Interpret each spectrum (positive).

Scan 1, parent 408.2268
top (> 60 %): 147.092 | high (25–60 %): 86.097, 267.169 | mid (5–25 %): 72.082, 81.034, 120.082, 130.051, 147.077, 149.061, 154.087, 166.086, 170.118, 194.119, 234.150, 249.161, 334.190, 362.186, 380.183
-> Precursor loses C2H6O to 362.186. Low-mass fragments fit 170.118 C9H16NO2+, 154.087 C8H12NO2+, 147.092 C9H11N2+, 147.077 C5H11N2O3+, 130.051 C5H8NO3+, 120.082 C8H10N+, 86.097 C5H12N+, 81.034 C5H5O+, 72.082 C4H10N+. Possible markers: 120.082 (phenylalanine immonium), 86.097 (leucine or isoleucine immonium). Elutes at 10.0 min.

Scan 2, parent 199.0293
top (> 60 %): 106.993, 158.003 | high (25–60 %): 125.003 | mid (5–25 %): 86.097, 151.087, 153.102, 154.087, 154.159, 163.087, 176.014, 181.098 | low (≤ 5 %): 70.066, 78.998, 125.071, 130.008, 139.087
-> Not annotated. Elutes at 10.0 min.

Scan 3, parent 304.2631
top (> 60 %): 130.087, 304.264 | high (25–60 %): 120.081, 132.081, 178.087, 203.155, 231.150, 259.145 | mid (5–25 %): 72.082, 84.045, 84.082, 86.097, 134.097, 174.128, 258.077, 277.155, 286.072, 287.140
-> Low-mass fragments fit 174.128 C12H16N+, 134.097 C9H12N+, 132.081 C9H10N+, 120.081 C8H10N+, 86.097 C5H12N+, 84.082 C5H10N+, 84.045 C4H6NO+, 72.082 C4H10N+. Possible markers: 120.081 (phenylalanine immonium). Elutes at 10.0 min.

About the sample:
Source given for the study: cereal vinegar sediment (food)
Acquired on: Q Exactive HF-X
Preparation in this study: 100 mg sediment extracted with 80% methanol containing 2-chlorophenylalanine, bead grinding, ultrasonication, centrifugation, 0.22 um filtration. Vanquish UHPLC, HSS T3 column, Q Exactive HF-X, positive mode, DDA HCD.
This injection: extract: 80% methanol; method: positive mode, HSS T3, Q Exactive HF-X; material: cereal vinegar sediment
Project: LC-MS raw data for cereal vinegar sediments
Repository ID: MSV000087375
